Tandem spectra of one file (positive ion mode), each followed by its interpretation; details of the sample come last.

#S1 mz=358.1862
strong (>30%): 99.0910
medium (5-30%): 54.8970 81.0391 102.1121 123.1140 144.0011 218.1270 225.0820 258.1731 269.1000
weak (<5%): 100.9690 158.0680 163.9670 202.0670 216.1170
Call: The ion is C17H28NO7+. A better scan would help confirm this. Some main peaks are unassigned, so the spectrum may be mixed. Elutes at 7.7 min.

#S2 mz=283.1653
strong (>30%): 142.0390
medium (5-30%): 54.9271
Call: Tentative composition C14H23N2O4+. A better scan would help confirm this. Some main peaks are unassigned, so the spectrum may be mixed. Elutes at 7.7 min.

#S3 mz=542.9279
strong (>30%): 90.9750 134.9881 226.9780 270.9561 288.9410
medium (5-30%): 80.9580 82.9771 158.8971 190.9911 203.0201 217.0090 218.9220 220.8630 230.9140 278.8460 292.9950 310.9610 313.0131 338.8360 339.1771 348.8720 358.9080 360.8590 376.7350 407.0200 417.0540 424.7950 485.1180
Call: Likely inorganic or metal-containing ion. Estimated probability 0.65. Elutes at 7.7 min.

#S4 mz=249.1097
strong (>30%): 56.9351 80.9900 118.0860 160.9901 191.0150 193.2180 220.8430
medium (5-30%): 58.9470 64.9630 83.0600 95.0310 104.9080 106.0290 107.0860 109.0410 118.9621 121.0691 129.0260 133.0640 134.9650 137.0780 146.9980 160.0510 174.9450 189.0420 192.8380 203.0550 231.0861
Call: No annotation. Elutes at 7.7 min.

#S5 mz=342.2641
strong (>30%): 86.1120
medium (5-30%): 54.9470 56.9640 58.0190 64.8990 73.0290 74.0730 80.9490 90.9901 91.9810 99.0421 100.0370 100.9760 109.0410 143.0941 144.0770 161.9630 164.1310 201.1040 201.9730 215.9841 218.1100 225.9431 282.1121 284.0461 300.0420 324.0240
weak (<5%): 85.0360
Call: Tentative composition C19H36NO4+. A better scan would help confirm this. Some main peaks are unassigned, so the spectrum may be mixed. Elutes at 7.7 min.

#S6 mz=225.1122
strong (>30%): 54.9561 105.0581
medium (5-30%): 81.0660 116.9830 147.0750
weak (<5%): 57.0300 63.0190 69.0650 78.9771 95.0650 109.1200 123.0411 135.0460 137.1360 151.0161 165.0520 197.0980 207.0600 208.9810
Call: The ion is C12H17O4+. A better scan would help confirm this. Some main peaks are unassigned, so the spectrum may be mixed. Elutes at 7.7 min.

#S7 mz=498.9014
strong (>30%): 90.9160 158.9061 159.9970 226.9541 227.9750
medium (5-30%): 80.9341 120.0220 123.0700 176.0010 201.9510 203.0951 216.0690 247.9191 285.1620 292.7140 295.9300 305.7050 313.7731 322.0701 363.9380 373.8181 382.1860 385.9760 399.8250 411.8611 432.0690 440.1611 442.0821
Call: Probably not a sample metabolite as such: salt cluster ion, C7H3O10F6Na6+. A better scan would help confirm this. Estimated probability 0.94. Elutes at 7.7 min.

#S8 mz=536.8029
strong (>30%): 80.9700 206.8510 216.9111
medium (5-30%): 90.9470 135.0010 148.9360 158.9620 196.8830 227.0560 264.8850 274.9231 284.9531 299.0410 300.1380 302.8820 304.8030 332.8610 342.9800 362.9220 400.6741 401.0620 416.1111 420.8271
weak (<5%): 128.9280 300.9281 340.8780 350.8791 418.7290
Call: Likely inorganic or metal-containing ion. Estimated probability 0.65. Elutes at 7.7 min.

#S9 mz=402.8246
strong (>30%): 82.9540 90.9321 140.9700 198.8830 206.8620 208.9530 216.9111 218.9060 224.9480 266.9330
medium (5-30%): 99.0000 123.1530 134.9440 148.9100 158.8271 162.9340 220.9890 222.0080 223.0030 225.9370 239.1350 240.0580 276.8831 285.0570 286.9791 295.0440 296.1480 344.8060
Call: Likely inorganic or metal-containing ion. Estimated probability 0.65. Elutes at 7.7 min.

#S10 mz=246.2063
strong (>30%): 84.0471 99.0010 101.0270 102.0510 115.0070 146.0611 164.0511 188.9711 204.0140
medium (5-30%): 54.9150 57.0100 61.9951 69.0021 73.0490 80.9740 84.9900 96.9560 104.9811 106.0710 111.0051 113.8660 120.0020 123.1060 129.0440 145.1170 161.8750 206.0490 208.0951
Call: Tentative composition C13H28NO3+. Some main peaks are unassigned, so the spectrum may be mixed. Elutes at 7.7 min.

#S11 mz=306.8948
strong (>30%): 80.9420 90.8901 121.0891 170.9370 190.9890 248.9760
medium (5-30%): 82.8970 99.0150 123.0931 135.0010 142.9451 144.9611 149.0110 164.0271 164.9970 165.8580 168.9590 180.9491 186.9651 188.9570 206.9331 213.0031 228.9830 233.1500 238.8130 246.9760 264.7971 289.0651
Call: Likely inorganic or metal-containing ion. Estimated probability 0.65. Elutes at 7.7 min.

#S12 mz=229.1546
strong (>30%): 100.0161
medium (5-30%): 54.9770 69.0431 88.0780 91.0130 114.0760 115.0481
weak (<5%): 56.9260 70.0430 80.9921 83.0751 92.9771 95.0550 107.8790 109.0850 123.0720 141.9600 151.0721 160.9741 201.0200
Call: Tentative composition C11H21N2O3+. A better scan would help confirm this. Estimated probability 0.79. Elutes at 7.7 min.

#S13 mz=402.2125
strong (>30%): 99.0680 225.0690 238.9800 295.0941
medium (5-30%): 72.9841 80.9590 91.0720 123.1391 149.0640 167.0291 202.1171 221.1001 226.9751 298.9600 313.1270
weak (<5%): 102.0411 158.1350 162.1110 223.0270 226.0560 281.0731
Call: Likely siloxane background ion. A better scan would help confirm this. Estimated probability 0.93. Elutes at 7.7 min.

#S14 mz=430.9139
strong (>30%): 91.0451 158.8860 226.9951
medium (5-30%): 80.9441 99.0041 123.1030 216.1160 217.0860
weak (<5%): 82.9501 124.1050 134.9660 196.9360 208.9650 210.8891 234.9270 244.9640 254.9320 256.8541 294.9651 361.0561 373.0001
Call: Probably not a sample metabolite as such: salt cluster ion, C6H6O12Na7+. A better scan would help confirm this. Estimated probability 0.83. Elutes at 7.7 min.

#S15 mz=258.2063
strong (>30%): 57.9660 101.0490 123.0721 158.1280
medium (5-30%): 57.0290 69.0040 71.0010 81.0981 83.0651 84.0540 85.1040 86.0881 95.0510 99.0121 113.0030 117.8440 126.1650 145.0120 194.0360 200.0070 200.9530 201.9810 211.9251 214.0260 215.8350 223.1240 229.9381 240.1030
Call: Tentative composition C14H28NO3+. Some main peaks are unassigned, so the spectrum may be mixed. Elutes at 7.7 min.

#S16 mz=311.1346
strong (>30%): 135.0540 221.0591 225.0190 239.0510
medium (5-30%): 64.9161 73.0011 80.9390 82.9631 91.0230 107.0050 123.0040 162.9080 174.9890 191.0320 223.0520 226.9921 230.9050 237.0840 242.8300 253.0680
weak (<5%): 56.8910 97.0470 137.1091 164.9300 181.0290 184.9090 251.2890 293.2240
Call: Likely siloxane background ion. A better scan would help confirm this. Estimated probability 0.93. Elutes at 7.7 min.

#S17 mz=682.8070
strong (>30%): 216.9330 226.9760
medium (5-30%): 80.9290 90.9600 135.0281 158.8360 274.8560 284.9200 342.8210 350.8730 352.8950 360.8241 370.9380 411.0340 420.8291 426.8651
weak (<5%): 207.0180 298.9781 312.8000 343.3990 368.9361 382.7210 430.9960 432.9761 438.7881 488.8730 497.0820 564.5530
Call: Likely inorganic or metal-containing ion. Estimated probability 0.65. Elutes at 7.7 min.

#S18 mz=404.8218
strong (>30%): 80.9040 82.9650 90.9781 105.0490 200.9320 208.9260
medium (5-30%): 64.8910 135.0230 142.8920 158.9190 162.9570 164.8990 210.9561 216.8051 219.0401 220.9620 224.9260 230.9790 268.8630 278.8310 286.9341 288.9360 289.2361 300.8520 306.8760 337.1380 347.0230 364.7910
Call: Likely inorganic or metal-containing ion. Estimated probability 0.65. Elutes at 7.7 min.

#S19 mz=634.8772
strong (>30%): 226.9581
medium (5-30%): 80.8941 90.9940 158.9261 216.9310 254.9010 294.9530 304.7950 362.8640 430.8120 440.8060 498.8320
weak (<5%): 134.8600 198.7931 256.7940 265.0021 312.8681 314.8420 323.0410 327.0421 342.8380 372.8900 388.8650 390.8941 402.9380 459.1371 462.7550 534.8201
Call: Likely inorganic or metal-containing ion. Estimated probability 0.65. Elutes at 7.7 min.

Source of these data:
Organism: Homo sapiens
Instrument: Orbitrap Eclipse
Study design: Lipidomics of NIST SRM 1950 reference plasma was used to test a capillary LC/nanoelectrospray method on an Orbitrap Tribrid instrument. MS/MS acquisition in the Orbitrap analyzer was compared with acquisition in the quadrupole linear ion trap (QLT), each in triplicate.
Method: MS/MS in quadrupole linear ion trap
Material: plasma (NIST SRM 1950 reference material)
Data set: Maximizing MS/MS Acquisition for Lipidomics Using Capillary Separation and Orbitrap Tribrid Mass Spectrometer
Tags: lipidomics, nanoLC, tribrid instrument
